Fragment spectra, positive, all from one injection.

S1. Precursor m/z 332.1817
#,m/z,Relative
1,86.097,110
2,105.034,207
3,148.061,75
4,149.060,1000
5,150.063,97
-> Fragments with one fitting formula: 86.097 C5H12N+. Ranked ion formulas (unconfirmed): C14H26N3O6+ (84% of fragment height). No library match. It comes off at 0.5 min.

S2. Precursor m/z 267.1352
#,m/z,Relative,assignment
1,74.062,225,C3H8NO+
2,105.031,86,C2H5N2O3+
3,120.081,1000,C8H10N+
4,150.989,89,
5,166.087,191,C9H12NO2+
6,171.087,143,
7,177.047,59,
8,199.065,81,
9,215.036,160,
10,217.070,104,
-> [M+H]+ of C13H18N2O4; a weak lead is H-Thr-Phe-OH, CC(O)C(N)C(=O)NC(Cc1ccccc1)C(=O)O or something close to it. Likely class: Carboxylic acids and derivatives. (p = 0.51). It comes off at 1.0 min.
Structure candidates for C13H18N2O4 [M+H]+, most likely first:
  H-Thr-Phe-OH, CC(O)C(N)C(=O)NC(Cc1ccccc1)C(=O)O 0.36
  not listed 0.64

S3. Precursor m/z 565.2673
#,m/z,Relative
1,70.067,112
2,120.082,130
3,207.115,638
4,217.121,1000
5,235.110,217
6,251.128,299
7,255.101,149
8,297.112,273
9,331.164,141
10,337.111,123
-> Fragments with one fitting formula: 70.067 C4H8N+. Ranked ion formulas (unconfirmed): C30H37N4O7+ (90% of fragment height). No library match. It comes off at 2.5 min.

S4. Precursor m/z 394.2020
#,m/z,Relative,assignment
1,72.082,159,C4H10N+
2,84.046,150,C4H6NO+
3,102.056,277,C4H8NO2+
4,120.083,538,C8H10N+
5,138.093,186,C8H12NO+
6,156.103,295,C8H14NO2+
7,166.090,282,
8,183.115,789,
9,201.127,1000,C14H17O+
10,202.130,210,
-> Likely Glu-Val-Phe, CC(C)C(NC(=O)C(N)CCC(=O)O)C(=O)NC(Cc1ccccc1)C(=O)O or a close isomer (C19H27N3O6, [M+H]+). Likely class: Polypeptides. (p = 0.83). It comes off at 2.8 min.
Structure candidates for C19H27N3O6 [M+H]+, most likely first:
  Glu-Val-Phe, CC(C)C(NC(=O)C(N)CCC(=O)O)C(=O)NC(Cc1ccccc1)C(=O)O 0.83
  not listed 0.17

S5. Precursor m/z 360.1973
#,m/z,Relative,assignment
1,70.067,304,C4H8N+
2,86.098,117,C5H12N+
3,105.035,716,C7H5O+
4,163.078,1000,
5,164.081,133,
6,207.030,74,
7,235.048,78,
8,247.115,995,C15H19OS+
9,248.115,135,
10,249.114,85,C11H21O4S+
-> Ion C16H30N3O4S+, likely [M+H]+ of C16H29N3O4S; structure open. A better scan would help confirm this. (p = 0.78). It comes off at 2.8 min.

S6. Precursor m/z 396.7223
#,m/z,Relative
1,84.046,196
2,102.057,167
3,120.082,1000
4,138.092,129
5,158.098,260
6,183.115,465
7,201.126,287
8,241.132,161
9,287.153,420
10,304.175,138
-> Fragments with one fitting formula: 84.046 C4H6NO+. Commonly read as 84.046 (glutamate or glutamine fragment), though other structures fit. Formula: undetermined. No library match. It comes off at 3.2 min.

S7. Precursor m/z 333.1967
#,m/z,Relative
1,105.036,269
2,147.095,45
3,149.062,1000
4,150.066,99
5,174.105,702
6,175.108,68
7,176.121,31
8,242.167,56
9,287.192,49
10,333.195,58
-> Ranked ion formulas (unconfirmed): C14H29N4O3S+ (90% of fragment height). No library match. It comes off at 3.7 min.

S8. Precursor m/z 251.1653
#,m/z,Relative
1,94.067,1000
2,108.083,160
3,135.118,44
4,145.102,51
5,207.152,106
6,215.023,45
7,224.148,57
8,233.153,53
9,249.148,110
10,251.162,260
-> Formula: undetermined. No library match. It comes off at 4.4 min.

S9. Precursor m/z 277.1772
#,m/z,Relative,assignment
1,95.086,58,C7H11+
2,105.034,101,C7H5O+
3,105.068,46,C8H9+
4,121.030,44,C7H5O2+
5,123.081,50,C8H11O+
6,127.014,71,
7,135.117,65,C10H15+
8,145.104,53,
9,215.015,41,
10,277.178,1000,C17H25O3+ precursor
-> Tentatively shogaol, CCCCCC=CC(=O)CCc1ccc(O)c(OC)c1 (C17H24O3, [M+H]+). A better scan would help confirm this. (p = 0.62). It comes off at 5.2 min.
Structure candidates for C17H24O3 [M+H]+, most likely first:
  shogaol, CCCCCC=CC(=O)CCc1ccc(O)c(OC)c1 0.62
  not listed 0.38

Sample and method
Organism: Homo sapiens
MS platform: maXis
Study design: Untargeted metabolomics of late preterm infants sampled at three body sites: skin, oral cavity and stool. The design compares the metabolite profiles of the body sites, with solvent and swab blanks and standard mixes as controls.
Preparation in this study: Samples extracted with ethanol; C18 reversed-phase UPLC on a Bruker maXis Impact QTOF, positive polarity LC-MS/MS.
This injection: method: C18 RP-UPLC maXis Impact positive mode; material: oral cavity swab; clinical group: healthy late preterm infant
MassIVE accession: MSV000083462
